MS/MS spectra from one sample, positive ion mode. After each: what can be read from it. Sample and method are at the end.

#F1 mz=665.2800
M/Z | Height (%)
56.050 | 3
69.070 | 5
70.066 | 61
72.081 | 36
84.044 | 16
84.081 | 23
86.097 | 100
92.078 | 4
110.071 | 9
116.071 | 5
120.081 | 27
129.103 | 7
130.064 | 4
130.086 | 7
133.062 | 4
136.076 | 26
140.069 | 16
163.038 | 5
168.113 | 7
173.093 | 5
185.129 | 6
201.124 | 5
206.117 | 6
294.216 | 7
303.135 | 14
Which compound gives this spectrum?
Ion formula probably C34H41N4O10+. This scan alone may not settle the call. Elutes at 2.8 min.
Annotated peaks: 303.135 C16H19N2O4+; 294.216 C16H28N3O2+; 201.124 C9H17N2O3+; 185.129 C9H17N2O2+; 173.093 C7H13N2O3+; 168.113 C8H14N3O+; 163.038 C9H7O3+; 136.076 C8H10NO+; 130.086 C6H12NO2+; 130.064 C9H8N+; 129.103 C6H13N2O+; 120.081 C8H10N+; 116.071 C5H10NO2+; 110.071 C5H8N3+; 86.097 C5H12N+; 84.081 C5H10N+; 84.044 C4H6NO+; 72.081 C4H10N+; 70.066 C4H8N+; 69.070 C5H9+

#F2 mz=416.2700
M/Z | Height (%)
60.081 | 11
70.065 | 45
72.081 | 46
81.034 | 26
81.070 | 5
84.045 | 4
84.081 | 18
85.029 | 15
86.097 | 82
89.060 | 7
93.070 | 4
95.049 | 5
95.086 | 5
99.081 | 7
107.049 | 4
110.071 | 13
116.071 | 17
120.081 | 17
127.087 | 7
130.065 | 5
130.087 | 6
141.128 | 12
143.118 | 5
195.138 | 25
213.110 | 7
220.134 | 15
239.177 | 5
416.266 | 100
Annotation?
Fragments with one fitting formula: 130.065 C9H8N+, 120.081 C8H10N+, 116.071 C5H10NO2+, 95.086 C7H11+, 93.070 C7H9+, 89.060 C4H9O2+, 86.097 C5H12N+, 85.029 C4H5O2+, 84.081 C5H10N+, 84.045 C4H6NO+, 81.070 C6H9+, 72.081 C4H10N+, 70.065 C4H8N+, 60.081 C3H10N+. Elutes at 2.8 min.

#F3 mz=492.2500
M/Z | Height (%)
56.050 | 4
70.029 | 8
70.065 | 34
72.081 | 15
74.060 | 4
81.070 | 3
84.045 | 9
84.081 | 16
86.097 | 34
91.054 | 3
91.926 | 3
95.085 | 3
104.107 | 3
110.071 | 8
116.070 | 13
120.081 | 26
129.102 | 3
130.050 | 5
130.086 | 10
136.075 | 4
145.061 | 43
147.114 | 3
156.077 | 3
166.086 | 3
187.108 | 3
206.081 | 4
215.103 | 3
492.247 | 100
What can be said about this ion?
Fragments with one fitting formula: 130.050 C5H8NO3+, 120.081 C8H10N+, 116.070 C5H10NO2+, 104.107 C5H14NO+, 95.085 C7H11+, 91.054 C7H7+, 86.097 C5H12N+, 84.081 C5H10N+, 84.045 C4H6NO+, 81.070 C6H9+, 74.060 C3H8NO+, 72.081 C4H10N+, 70.065 C4H8N+, 70.029 C3H4NO+, 56.050 C3H6N+. Elutes at 2.8 min.

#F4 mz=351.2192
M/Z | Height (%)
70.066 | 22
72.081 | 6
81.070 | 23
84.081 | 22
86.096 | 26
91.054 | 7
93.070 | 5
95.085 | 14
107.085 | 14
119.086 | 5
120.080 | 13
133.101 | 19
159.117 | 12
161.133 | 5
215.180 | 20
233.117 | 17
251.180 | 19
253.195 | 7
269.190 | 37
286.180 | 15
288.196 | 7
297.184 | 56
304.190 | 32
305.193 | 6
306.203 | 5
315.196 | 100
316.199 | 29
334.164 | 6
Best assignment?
Fragments with one fitting formula: 161.133 C12H17+, 159.117 C12H15+, 133.101 C10H13+, 120.080 C8H10N+, 119.086 C9H11+, 107.085 C8H11+, 95.085 C7H11+, 93.070 C7H9+, 91.054 C7H7+, 86.096 C5H12N+, 84.081 C5H10N+, 81.070 C6H9+, 72.081 C4H10N+, 70.066 C4H8N+. Elutes at 2.8 min.

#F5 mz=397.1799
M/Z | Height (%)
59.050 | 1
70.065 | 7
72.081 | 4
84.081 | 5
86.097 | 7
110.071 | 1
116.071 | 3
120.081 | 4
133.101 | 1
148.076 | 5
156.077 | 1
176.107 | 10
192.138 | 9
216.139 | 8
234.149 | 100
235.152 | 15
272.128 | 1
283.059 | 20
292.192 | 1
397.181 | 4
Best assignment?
Ion formula probably C19H29N2O5S+. Class: Carboxylic acids and derivatives. Elutes at 2.8 min.
Annotated peaks: 397.181 C19H29N2O5S+ precursor; 234.149 C14H20NO2+; 216.139 C14H18NO+; 192.138 C12H18NO+; 176.107 C11H14NO+; 148.076 C9H10NO+; 86.097 C5H12N+; 84.081 C5H10N+; 72.081 C4H10N+; 70.065 C4H8N+

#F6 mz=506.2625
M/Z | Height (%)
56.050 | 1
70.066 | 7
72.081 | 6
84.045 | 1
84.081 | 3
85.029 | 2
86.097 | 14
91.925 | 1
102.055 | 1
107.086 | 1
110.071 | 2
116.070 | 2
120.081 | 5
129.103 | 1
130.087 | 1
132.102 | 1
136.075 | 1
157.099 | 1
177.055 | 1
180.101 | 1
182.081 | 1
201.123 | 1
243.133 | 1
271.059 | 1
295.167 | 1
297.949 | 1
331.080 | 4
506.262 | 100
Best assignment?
C24H41KN3O6+; most likely C24H41N3O6 as [M+K]+. No structure assigned. This ion alone may not settle the call. Elutes at 2.8 min.
Annotated peaks: 506.262 C24H41KN3O6+ precursor; 243.133 C11H19N2O4+; 201.123 C9H17N2O3+; 182.081 C9H12NO3+; 180.101 C10H14NO2+; 177.055 C10H9O3+; 136.075 C8H10NO+; 132.102 C6H14NO2+; 130.087 C6H12NO2+; 129.103 C6H13N2O+; 120.081 C8H10N+; 116.070 C5H10NO2+; 110.071 C5H8N3+; 107.086 C8H11+; 102.055 C4H8NO2+; 86.097 C5H12N+; 85.029 C4H5O2+; 84.081 C5H10N+; 84.045 C4H6NO+; 72.081 C4H10N+; 70.066 C4H8N+; 56.050 C3H6N+

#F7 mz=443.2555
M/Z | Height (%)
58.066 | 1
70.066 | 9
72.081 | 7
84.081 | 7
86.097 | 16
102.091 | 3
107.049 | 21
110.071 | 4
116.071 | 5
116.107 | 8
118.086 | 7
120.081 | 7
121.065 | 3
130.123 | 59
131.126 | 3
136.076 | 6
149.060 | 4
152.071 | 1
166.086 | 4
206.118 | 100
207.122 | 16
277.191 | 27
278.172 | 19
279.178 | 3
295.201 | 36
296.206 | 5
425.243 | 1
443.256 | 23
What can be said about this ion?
C25H35N2O5+; most likely C25H34N2O5 as [M+H]+. No structure assigned. Elutes at 2.8 min.
Annotated peaks: 443.256 C25H35N2O5+ precursor; 295.201 C16H27N2O3+; 277.191 C16H25N2O2+; 206.118 C12H16NO2+; 166.086 C9H12NO2+; 149.060 C9H9O2+; 136.076 C8H10NO+; 130.123 C7H16NO+; 120.081 C8H10N+; 118.086 C5H12NO2+; 116.107 C6H14NO+; 116.071 C5H10NO2+; 107.049 C7H7O+; 86.097 C5H12N+; 84.081 C5H10N+; 72.081 C4H10N+; 70.066 C4H8N+
Possible structures for C25H34N2O5 [M+H]+ (probability): O=C(CCc1ccc(O)cc1)NCCCN(CCCCO)C(=O)CCc1ccc(O)cc1 (in silico), p=18%; not listed, p=82%

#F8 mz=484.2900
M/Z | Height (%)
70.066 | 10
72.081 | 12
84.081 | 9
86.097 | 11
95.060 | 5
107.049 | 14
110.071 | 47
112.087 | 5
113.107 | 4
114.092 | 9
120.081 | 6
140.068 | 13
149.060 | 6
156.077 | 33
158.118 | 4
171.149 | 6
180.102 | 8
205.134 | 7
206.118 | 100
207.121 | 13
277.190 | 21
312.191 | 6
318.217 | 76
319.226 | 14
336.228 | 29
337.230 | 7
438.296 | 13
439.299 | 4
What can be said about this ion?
Fragments with one fitting formula: 120.081 C8H10N+, 95.060 C5H7N2+, 86.097 C5H12N+, 84.081 C5H10N+, 72.081 C4H10N+, 70.066 C4H8N+. Elutes at 2.8 min.

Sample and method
Organism: Mus musculus
MS platform: Q Exactive
Preparation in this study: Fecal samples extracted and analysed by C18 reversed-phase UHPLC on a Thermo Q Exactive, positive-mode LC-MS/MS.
Medium: regular chow diet
Method: C18 RP UHPLC, Q Exactive, positive mode
Treatment: sleep disruption
Strain: C57BL/6N
Material: feces
Time: day 2 of sleep disruption
Latitude and longitude as deposited: 42.06 N, 87.67 W
Dataset: ONR MouseStudy
Repository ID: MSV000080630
